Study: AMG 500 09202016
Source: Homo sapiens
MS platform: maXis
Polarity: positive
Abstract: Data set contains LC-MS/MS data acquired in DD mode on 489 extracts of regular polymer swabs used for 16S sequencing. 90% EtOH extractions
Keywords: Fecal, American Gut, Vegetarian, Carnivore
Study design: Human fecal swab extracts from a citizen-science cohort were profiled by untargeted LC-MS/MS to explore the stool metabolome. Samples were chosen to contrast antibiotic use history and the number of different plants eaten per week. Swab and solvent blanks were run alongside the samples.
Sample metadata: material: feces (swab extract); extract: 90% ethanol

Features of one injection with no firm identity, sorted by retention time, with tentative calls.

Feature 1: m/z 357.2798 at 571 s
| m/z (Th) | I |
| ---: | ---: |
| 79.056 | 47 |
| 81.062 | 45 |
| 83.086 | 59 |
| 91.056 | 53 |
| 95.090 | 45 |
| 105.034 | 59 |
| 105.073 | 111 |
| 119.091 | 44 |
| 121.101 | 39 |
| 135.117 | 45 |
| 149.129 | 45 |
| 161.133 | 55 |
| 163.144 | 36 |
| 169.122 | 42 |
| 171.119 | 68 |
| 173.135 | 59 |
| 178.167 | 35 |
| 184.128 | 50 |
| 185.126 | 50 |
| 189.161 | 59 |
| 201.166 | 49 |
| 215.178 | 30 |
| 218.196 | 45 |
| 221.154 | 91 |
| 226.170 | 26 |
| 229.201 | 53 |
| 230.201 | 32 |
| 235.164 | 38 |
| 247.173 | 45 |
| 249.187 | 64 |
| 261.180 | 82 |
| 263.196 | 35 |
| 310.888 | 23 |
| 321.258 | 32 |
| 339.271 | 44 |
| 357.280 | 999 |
Composition C24H37O2+; not identified further.

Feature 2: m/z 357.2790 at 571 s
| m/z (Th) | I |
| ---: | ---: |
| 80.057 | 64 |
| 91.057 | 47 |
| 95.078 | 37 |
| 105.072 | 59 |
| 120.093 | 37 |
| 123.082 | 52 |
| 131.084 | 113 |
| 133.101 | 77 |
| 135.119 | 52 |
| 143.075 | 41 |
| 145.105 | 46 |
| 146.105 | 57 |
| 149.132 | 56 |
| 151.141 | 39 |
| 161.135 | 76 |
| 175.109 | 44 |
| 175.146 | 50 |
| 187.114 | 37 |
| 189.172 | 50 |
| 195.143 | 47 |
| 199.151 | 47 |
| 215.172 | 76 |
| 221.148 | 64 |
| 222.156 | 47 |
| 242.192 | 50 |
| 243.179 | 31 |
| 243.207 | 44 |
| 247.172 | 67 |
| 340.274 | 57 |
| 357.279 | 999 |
Composition C24H37O2+; not identified further. This scan alone may not settle the call.

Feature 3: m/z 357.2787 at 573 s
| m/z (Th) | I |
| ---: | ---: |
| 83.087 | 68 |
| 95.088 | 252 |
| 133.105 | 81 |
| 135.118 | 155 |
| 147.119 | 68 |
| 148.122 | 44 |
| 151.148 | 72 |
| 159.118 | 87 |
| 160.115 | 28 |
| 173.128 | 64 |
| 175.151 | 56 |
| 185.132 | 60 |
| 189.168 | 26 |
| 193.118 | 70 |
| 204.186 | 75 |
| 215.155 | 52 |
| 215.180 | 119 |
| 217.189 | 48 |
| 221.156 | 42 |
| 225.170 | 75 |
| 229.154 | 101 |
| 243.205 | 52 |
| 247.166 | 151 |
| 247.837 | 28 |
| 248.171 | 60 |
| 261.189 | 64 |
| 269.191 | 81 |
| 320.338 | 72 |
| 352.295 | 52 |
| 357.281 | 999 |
Ion formula probably C24H37O2+.

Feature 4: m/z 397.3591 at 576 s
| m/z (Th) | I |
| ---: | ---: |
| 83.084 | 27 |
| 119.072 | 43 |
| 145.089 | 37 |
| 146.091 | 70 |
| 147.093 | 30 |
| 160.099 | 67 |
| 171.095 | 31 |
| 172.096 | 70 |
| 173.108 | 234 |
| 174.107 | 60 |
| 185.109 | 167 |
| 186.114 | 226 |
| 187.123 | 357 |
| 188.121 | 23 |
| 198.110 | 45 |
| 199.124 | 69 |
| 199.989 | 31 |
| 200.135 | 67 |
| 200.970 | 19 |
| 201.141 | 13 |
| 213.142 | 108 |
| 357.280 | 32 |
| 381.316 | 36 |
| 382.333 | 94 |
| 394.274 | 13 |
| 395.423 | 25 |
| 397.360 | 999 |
Ion formula probably C27H45N2+.

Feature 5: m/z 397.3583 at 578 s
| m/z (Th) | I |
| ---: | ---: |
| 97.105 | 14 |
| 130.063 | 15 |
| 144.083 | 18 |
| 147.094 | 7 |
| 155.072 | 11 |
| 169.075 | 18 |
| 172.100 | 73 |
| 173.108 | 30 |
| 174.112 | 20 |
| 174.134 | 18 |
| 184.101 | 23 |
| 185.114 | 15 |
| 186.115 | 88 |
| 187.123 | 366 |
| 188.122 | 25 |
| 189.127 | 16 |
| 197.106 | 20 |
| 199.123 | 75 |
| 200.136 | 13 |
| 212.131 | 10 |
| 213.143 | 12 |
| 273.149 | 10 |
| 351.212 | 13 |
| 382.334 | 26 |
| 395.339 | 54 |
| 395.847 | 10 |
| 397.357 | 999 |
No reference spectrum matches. Tentative formulas, best first: C27H45N2+ (score 0.38, explains 48%). By mass alone: 173.108 C11H13N2+.

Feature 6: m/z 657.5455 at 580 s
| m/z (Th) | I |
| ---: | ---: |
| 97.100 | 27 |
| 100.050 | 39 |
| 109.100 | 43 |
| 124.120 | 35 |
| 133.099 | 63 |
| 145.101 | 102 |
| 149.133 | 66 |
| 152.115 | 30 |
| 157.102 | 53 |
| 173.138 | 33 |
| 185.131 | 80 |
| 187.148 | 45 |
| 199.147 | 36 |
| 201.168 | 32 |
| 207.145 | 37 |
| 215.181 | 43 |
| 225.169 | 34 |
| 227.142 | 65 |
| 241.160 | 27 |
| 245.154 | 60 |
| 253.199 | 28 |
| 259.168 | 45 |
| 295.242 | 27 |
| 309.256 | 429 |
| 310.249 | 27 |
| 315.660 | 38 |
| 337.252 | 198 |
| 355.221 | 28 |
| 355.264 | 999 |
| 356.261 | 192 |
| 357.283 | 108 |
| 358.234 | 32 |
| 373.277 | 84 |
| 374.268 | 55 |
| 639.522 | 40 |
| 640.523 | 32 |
C42H73O5+; most likely C42H72O5 as [M+H]+. No structure assigned. This scan alone may not settle the call.
Candidates for C42H72O5 [M+H]+, with the chance of each: CCCCCCCCCCCCCCCCCC(=O)OC1CCC2(C)C(CCC3C2CC(=O)C2(C)C(C(C)CCC(=O)O)CCC32)C1 (in silico): 0.11; something else: 0.89
Annotated peaks: m/z 373.277 C24H37O3+; m/z 357.283 C24H37O2+; m/z 355.264 C24H35O2+; m/z 245.154 C16H21O2+; m/z 215.181 C16H23+; m/z 157.102 C12H13+; m/z 149.133 C11H17+; m/z 145.101 C11H13+

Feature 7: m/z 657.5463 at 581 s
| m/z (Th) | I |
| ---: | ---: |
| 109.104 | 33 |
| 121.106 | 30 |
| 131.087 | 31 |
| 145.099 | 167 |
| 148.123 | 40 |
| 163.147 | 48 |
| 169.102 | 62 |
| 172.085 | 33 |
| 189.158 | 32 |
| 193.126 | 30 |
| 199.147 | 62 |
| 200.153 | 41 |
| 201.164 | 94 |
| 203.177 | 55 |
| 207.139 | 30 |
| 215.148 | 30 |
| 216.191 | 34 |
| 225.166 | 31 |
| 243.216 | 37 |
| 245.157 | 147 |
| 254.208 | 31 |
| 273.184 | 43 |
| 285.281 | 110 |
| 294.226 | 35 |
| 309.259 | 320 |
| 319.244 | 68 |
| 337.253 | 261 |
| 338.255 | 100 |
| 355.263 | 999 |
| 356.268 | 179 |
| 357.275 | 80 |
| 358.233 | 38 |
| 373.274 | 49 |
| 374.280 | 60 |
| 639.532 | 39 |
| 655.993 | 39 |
C42H73O5+; most likely C42H72O5 as [M+H]+. No structure assigned.
Candidates for C42H72O5 [M+H]+, with the chance of each: CCCCCCCCCCCCCCCCCC(=O)OC1CCC2(C)C(CCC3C2CC(=O)C2(C)C(C(C)CCC(=O)O)CCC32)C1 (in silico): 0.15; CCCCCCC(O)CC=CCCCCCCCCOC(=O)CCC(C)C1CCC2C3CCC4CC(O)CCC4(C)C3CC(=O)C12C (in silico): 0.03; something else: 0.82
Annotated peaks: m/z 373.274 C24H37O3+; m/z 355.263 C24H35O2+; m/z 337.253 C24H33O+; m/z 319.244 C24H31+; m/z 309.259 C23H33+; m/z 285.281 C18H37O2+; m/z 201.164 C15H21+; m/z 169.102 C13H13+

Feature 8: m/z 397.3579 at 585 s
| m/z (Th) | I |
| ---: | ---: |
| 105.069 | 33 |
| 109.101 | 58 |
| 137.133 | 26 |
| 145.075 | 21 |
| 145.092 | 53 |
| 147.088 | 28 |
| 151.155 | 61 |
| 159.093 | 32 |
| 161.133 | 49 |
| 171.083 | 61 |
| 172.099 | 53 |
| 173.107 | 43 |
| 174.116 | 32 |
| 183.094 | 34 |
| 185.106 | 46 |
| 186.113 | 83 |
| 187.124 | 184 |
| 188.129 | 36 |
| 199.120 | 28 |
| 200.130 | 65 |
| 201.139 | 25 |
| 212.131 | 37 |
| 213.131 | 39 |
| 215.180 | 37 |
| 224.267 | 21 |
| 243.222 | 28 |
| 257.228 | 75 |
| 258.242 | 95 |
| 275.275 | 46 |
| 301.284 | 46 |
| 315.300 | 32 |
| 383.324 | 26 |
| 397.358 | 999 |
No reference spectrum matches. No confident formula. By mass alone: 173.107 C11H13N2+, 161.133 C12H17+, 137.133 C10H17+, 109.101 C8H13+.

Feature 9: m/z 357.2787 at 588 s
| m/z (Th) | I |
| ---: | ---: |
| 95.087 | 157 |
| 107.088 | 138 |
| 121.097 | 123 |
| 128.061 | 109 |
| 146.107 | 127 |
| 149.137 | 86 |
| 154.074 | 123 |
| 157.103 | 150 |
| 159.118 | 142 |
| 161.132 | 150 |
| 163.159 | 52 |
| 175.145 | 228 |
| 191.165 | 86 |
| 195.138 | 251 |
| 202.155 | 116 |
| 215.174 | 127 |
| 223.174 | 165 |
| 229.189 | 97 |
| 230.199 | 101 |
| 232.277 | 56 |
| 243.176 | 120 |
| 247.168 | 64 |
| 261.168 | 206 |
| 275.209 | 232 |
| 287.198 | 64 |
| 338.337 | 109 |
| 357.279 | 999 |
Ion formula probably C24H37O2+. This scan alone may not settle the call.

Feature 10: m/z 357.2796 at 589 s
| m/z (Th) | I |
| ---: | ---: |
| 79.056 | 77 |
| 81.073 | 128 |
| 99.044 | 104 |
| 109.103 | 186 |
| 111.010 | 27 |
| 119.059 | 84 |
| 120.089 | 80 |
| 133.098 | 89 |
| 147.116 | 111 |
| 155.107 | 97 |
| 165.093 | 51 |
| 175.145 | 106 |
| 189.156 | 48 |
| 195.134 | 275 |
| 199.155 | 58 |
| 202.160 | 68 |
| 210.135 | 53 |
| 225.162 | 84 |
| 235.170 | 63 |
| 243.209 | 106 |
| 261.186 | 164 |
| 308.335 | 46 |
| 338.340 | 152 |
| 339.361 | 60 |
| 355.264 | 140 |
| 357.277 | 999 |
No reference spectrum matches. No confident formula. By mass alone: 165.093 C10H13O2+, 133.098 C5H13N2O2+.

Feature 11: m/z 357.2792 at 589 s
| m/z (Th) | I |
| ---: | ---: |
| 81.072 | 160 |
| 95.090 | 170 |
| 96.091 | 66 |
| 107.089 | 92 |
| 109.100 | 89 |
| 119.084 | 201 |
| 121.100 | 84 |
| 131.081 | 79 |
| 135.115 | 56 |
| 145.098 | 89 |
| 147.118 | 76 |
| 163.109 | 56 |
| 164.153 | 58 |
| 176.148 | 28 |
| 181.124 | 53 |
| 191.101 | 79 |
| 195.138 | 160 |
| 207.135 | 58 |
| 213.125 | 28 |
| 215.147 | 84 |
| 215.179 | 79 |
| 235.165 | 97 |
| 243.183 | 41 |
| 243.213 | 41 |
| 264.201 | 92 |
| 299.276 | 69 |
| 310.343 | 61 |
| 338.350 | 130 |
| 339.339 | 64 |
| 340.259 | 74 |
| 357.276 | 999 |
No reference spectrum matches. No confident formula. By mass alone: 147.118 C11H15+, 145.098 C6H13N2O2+, 131.081 C5H11N2O2+.

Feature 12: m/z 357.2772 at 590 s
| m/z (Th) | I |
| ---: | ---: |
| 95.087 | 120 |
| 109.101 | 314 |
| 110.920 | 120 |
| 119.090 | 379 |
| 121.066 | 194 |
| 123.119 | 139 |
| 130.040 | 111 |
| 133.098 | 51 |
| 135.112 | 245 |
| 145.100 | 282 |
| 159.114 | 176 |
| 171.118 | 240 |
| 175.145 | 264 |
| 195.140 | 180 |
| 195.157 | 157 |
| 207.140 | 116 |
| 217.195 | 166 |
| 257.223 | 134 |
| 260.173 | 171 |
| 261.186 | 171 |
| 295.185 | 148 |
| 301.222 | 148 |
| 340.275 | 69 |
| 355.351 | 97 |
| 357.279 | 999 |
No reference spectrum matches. No confident formula. By mass alone: 133.098 C5H13N2O2+, 130.040 C7H4N3+, 121.066 C8H9O+, 109.101 C8H13+, 95.087 C7H11+.

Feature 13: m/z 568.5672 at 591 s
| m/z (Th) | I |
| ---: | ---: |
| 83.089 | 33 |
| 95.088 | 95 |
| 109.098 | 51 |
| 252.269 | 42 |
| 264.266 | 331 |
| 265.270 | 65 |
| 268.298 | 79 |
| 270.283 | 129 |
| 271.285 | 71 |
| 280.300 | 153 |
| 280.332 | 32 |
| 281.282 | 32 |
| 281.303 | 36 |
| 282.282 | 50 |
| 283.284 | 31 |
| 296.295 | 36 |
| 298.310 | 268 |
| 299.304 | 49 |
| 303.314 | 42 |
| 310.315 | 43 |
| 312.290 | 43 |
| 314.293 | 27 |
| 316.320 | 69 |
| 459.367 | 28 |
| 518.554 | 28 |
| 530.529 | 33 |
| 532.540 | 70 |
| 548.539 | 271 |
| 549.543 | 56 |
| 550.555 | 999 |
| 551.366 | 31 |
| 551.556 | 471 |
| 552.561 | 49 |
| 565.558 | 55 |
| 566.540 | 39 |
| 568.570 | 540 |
Composition C36H74NO3+; not identified further. This scan alone may not settle the call.

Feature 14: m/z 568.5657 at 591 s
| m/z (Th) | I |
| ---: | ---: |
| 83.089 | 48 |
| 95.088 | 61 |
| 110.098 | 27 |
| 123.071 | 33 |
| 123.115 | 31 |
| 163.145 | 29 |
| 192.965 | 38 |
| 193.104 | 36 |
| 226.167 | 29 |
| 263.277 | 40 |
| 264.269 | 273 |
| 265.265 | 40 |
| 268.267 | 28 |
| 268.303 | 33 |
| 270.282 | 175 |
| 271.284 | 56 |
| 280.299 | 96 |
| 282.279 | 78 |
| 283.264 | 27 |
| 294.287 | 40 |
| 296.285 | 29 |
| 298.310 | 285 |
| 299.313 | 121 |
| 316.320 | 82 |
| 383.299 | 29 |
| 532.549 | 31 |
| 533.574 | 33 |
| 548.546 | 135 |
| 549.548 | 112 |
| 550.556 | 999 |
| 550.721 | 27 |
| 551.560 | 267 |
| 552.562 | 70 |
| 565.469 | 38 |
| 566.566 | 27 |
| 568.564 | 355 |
Composition C36H74NO3+; not identified further. This scan alone may not settle the call.
Annotated peaks: m/z 568.564 precursor; m/z 550.556 C36H72NO2+ (H2O lost); m/z 270.282 C17H36NO+; m/z 264.269 C18H34N+

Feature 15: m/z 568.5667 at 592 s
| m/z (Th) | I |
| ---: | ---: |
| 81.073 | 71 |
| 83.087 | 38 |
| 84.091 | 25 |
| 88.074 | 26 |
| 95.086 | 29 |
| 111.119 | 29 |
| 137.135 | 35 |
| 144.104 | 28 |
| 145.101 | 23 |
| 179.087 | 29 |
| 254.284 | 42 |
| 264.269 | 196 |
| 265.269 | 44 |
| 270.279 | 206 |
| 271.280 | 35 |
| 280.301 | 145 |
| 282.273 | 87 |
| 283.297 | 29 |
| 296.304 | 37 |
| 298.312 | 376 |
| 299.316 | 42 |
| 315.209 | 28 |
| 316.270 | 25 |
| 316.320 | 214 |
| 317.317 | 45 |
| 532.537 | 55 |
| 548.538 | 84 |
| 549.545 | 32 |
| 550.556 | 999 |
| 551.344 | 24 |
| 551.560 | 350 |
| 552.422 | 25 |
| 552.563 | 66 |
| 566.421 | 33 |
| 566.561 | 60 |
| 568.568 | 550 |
Composition C36H74NO3+; not identified further. This scan alone may not settle the call.
Annotated peaks: m/z 568.568 precursor; m/z 550.556 C36H72NO2+ (H2O lost); m/z 298.312 C19H40NO+; m/z 280.301 C19H38N+; m/z 264.269 C18H34N+; m/z 254.284 C17H36N+
